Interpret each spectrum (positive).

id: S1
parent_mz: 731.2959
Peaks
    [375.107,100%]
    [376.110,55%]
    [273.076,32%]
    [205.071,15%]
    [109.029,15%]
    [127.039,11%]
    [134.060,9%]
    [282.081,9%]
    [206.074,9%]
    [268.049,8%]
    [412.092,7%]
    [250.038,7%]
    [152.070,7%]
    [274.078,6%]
Low-mass fragments fit 134.060 C8H8NO+, 127.039 C6H7O3+, 109.029 C6H5O2+. Retention time: 4.0 min.

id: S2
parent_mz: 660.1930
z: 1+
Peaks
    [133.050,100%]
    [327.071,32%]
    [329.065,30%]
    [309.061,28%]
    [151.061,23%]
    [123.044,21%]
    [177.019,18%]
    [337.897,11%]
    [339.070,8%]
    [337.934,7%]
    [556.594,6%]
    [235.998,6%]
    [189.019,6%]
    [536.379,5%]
Low-mass fragments fit 151.061 C5H11O5+, 133.050 C5H9O4+, 123.044 C7H7O2+. Retention time: 3.5 min.

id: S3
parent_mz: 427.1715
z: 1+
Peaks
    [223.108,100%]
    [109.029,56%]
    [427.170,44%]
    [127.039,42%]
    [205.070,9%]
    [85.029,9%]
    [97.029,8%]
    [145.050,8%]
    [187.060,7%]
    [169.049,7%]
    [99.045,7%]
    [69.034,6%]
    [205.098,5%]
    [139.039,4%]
Low-mass fragments fit 145.050 C6H9O4+, 127.039 C6H7O3+, 109.029 C6H5O2+, 99.045 C5H7O2+, 97.029 C5H5O2+, 85.029 C4H5O2+. Tentative formulas, best first: C19H27N2O9+ (score 0.49, explains 77%). Retention time: 3.5 min.

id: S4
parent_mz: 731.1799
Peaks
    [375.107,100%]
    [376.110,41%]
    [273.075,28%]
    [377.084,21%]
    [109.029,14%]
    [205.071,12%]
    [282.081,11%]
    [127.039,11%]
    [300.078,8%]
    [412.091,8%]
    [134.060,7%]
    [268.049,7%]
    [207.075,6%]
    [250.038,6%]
Ion formula probably C32H36NaO18+. Retention time: 3.9 min.
Peak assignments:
- 375.107 = C19H19O8+
- 273.075 = C15H13O5+
- 205.071 = C8H13O6+
- 127.039 = C6H7O3+
- 109.029 = C6H5O2+

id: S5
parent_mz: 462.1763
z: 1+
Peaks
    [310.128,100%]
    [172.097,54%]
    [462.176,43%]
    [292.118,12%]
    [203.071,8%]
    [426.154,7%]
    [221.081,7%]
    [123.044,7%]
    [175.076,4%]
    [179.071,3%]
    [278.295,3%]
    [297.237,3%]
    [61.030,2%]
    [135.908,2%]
Ion formula C23H28NO9+; adduct and structure open. This scan alone may not settle the call. Retention time: 3.5 min.
Peak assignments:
- 462.176 = C23H28NO9+ precursor
- 310.128 = C15H20NO6+
- 292.118 = C15H18NO5+
- 221.081 = C12H13O4+
- 203.071 = C12H11O3+
- 175.076 = C11H11O2+
- 172.097 = C8H14NO3+
- 123.044 = C7H7O2+

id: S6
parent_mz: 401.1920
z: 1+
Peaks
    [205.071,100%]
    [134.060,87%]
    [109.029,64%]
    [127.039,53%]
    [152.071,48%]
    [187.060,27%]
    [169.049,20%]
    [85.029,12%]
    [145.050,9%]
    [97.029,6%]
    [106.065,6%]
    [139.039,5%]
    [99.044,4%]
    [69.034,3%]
Tentative formulas, best first: C18H29N2O8+ (score 0.84, explains 97%). Assuming C18H29N2O8+: main product ions: 205.071 C8H13O6+, 187.060 C8H11O5+, 169.049 C8H9O4+, 152.071 C8H10NO2+, 145.050 C6H9O4+, 139.039 C7H7O3+, 134.060 C8H8NO+, 127.039 C6H7O3+, 109.029 C6H5O2+, 106.065 C7H8N+, 99.044 C5H7O2+, 97.029 C5H5O2+, 85.029 C4H5O2+. Retention time: 3.9 min.

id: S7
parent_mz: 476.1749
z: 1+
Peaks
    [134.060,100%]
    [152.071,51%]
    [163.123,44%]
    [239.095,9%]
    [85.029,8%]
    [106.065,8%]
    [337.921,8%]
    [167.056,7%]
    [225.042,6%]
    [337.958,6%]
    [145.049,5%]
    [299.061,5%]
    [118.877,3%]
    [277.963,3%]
Low-mass fragments fit 167.056 C6H7N4O2+, 163.123 C10H15N2+, 152.071 C8H10NO2+, 134.060 C8H8NO+, 106.065 C7H8N+, 85.029 C4H5O2+. Retention time: 2.5 min.

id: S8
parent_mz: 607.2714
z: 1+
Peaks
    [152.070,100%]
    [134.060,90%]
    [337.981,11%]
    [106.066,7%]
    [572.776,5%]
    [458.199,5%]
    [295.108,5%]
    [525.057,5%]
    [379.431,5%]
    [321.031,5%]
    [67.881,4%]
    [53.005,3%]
Ion formula probably C26H43N2O14+. Another ion of the same compound would help confirm this. Retention time: 2.0 min.
Peak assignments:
- 295.108 = C17H15N2O3+
- 152.070 = C8H10NO2+
- 134.060 = C8H8NO+
- 106.066 = C7H8N+

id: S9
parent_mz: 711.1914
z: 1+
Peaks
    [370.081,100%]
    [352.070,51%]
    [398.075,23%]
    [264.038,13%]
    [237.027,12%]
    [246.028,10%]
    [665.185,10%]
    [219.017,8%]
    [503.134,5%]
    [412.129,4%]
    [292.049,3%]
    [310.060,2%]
Tentative formulas, best first: C27H39N2O18S+ (score 0.12, explains 93%). Retention time: 2.3 min.

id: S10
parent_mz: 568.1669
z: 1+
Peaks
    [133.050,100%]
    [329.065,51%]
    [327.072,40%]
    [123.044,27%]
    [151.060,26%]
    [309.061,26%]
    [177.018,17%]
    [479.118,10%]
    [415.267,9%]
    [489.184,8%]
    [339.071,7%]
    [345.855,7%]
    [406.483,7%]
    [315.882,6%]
Low-mass fragments fit 151.060 C5H11O5+, 133.050 C5H9O4+, 123.044 C7H7O2+. Retention time: 2.0 min.

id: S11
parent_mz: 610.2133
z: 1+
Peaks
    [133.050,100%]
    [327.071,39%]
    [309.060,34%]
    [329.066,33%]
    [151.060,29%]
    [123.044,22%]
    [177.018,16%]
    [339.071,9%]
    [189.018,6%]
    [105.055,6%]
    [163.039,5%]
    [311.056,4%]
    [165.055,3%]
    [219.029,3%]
Likely formula C28H32O14 ([M+NH4]+, ion C28H36NO14+). Retention time: 3.8 min.
Peak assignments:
- 339.071 = C15H15O9+
- 329.066 = C17H13O7+
- 327.071 = C14H15O9+
- 177.018 = C9H5O4+
- 163.039 = C9H7O3+
- 151.060 = C5H11O5+
- 133.050 = C5H9O4+
- 123.044 = C7H7O2+
- 105.055 = C4H9O3+

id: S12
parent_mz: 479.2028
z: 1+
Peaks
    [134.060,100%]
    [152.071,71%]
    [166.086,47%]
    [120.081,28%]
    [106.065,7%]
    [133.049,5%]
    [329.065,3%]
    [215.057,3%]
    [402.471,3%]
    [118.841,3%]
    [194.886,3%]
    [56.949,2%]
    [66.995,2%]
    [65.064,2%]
Ion formula probably C23H31N2O9+. Another ion of the same compound would help confirm this. Retention time: 2.6 min.
Peak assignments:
- 166.086 = C9H12NO2+
- 152.071 = C8H10NO2+
- 134.060 = C8H8NO+
- 133.049 = C5H9O4+
- 120.081 = C8H10N+
- 106.065 = C7H8N+

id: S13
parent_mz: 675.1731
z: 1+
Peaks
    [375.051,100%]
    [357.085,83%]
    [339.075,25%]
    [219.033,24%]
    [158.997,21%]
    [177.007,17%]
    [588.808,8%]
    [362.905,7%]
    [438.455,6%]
Ion formula probably C32H33O16+. What was isolated is the M+2 isotope of that ion. Retention time: 3.5 min.

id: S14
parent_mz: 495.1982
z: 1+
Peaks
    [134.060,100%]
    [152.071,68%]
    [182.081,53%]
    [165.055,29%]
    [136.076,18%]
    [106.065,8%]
Low-mass fragments fit 152.071 C8H10NO2+, 136.076 C8H10NO+, 134.060 C8H8NO+, 106.065 C7H8N+. Commonly read as 136.076 (tyrosine immonium), though other structures fit. Tentative formulas, best first: C23H31N2O10+ (score 0.30, explains 97%). Retention time: 2.2 min.

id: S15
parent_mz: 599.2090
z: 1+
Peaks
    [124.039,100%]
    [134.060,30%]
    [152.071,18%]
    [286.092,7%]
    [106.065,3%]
Low-mass fragments fit 152.071 C8H10NO2+, 134.060 C8H8NO+, 124.039 C6H6NO2+. Tentative formulas, best first: C26H35N2O14+ (score 0.20, explains 100%). Retention time: 2.2 min.

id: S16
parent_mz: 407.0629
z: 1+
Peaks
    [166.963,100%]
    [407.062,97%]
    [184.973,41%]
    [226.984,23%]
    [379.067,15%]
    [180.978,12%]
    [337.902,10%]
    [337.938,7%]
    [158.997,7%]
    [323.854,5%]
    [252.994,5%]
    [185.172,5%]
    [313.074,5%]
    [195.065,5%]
Reads as inorganic or metal-containing ion. Retention time: 3.5 min.

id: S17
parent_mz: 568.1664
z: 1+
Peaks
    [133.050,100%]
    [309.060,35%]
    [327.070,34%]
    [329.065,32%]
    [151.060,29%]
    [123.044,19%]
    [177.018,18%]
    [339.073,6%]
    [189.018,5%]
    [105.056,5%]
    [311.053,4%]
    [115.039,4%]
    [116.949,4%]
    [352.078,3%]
Ion formula C25H30NO14+; adduct and structure open. This scan alone may not settle the call. Retention time: 3.2 min.
Peak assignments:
- 339.073 = C15H15O9+
- 177.018 = C9H5O4+
- 151.060 = C5H11O5+
- 133.050 = C5H9O4+
- 123.044 = C7H7O2+
- 115.039 = C5H7O3+
- 105.056 = C4H9O3+

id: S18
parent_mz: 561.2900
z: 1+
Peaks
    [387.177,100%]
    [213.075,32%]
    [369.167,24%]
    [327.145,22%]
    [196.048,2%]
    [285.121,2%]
Tentative formulas, best first: C26H42N4NaO8+ (score 0.11, explains 82%). Retention time: 1.8 min.

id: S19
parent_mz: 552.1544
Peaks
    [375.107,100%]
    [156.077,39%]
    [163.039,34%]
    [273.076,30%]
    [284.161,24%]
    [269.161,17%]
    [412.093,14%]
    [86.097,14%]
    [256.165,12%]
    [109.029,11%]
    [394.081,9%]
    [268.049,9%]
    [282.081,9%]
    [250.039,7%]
Low-mass fragments fit 156.077 C6H10N3O2+, 109.029 C6H5O2+, 86.097 C5H12N+. Retention time: 4.0 min.

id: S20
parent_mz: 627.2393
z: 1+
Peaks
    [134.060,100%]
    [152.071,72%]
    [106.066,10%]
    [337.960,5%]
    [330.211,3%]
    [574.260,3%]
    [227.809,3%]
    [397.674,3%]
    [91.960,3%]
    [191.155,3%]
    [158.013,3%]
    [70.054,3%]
Ion formula probably C28H39N2O14+. Another ion of the same compound would help confirm this. Retention time: 2.3 min.
Peak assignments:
- 152.071 = C8H10NO2+
- 134.060 = C8H8NO+
- 106.066 = C7H8N+

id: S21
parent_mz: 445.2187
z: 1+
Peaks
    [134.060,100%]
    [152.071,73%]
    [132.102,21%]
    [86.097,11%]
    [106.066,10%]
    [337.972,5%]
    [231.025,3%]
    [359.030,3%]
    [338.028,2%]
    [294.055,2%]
Low-mass fragments fit 152.071 C8H10NO2+, 134.060 C8H8NO+, 132.102 C6H14NO2+, 106.066 C7H8N+, 86.097 C5H12N+. Tentative formulas, best first: C20H33N2O9+ (score 0.33, explains 79%). Retention time: 2.0 min.

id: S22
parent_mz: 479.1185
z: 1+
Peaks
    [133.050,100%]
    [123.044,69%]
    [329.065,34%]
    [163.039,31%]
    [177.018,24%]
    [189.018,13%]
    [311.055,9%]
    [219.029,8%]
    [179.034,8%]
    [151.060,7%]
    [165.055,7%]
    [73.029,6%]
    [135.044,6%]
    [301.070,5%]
Ion formula probably C22H23O12+. Retention time: 3.9 min.
Peak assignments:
- 219.029 = C11H7O5+
- 179.034 = C9H7O4+
- 177.018 = C9H5O4+
- 165.055 = C9H9O3+
- 163.039 = C9H7O3+
- 151.060 = C5H11O5+
- 135.044 = C8H7O2+
- 133.050 = C5H9O4+
- 123.044 = C7H7O2+
- 73.029 = C3H5O2+

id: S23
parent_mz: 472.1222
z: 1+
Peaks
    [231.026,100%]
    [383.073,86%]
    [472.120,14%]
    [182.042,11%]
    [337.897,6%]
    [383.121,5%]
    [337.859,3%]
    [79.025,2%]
Ion formula probably C21H23NNaO10+. Another ion of the same compound would help confirm this. Retention time: 3.7 min.
Peak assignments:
- 472.120 = C21H23NNaO10+ precursor
- 383.073 = C18H16NaO8+
- 231.026 = C10H8NaO5+
- 182.042 = C6H9NNaO4+

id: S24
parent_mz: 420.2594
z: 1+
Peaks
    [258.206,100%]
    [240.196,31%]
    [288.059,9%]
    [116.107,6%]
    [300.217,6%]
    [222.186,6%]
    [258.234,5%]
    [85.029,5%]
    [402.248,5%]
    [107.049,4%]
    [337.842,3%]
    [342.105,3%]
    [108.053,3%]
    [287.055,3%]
Likely formula C20H37NO8 ([M+H]+, ion C20H38NO8+). Class: Fatty Acyls. Retention time: 4.4 min.
Peak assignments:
- 402.248 = C20H36NO7+
- 258.206 = C14H28NO3+
- 240.196 = C14H26NO2+
- 222.186 = C14H24NO+
- 116.107 = C6H14NO+
- 85.029 = C4H5O2+

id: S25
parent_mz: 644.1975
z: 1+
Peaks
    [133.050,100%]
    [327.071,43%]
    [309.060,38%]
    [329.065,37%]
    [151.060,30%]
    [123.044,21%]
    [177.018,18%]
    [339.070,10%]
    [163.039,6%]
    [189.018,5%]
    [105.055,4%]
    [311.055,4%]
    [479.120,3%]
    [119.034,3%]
Likely formula C31H30O14 ([M+NH4]+, ion C31H34NO14+). This scan alone may not settle the call. Retention time: 4.0 min.
Peak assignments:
- 329.065 = C17H13O7+
- 327.071 = C14H15O9+
- 309.060 = C14H13O8+
- 177.018 = C9H5O4+
- 163.039 = C9H7O3+
- 151.060 = C5H11O5+
- 133.050 = C5H9O4+
- 123.044 = C7H7O2+
- 105.055 = C4H9O3+

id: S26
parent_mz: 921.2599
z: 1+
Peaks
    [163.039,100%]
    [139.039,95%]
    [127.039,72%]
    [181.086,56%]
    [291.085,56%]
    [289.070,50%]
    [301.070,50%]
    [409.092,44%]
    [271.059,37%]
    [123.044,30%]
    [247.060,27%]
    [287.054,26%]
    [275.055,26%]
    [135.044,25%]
Low-mass fragments fit 139.039 C7H7O3+, 127.039 C6H7O3+, 123.044 C7H7O2+. Retention time: 4.1 min.

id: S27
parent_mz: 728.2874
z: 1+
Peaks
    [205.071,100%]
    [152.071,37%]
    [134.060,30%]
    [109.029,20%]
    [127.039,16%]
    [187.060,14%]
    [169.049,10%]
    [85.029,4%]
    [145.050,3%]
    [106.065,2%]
Ion formula probably C35H47NNaO14+. Another ion of the same compound would help confirm this. Retention time: 4.0 min.
Peak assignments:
- 205.071 = C8H13O6+
- 187.060 = C8H11O5+
- 169.049 = C8H9O4+
- 152.071 = C8H10NO2+
- 134.060 = C8H8NO+
- 127.039 = C6H7O3+
- 109.029 = C6H5O2+

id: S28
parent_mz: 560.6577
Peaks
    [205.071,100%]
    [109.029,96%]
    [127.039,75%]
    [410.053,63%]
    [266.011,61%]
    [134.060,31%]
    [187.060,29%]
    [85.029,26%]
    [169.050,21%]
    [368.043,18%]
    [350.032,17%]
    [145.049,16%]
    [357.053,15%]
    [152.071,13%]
Low-mass fragments fit 152.071 C8H10NO2+, 127.039 C6H7O3+, 109.029 C6H5O2+, 85.029 C4H5O2+. Retention time: 4.0 min.

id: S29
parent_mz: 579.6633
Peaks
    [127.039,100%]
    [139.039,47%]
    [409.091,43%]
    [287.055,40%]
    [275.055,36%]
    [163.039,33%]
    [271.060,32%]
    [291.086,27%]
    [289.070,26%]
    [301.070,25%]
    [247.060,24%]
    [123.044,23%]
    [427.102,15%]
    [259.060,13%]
Low-mass fragments fit 139.039 C7H7O3+, 127.039 C6H7O3+, 123.044 C7H7O2+. Retention time: 3.9 min.

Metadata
Organism: Prunus africana
Mass spectrometer: Orbitrap Fusion
Study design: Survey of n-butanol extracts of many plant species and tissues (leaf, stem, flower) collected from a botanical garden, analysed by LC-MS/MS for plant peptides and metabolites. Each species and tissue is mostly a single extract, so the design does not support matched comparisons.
Material: leaf
Setting: botanical garden, adult live plants
Project: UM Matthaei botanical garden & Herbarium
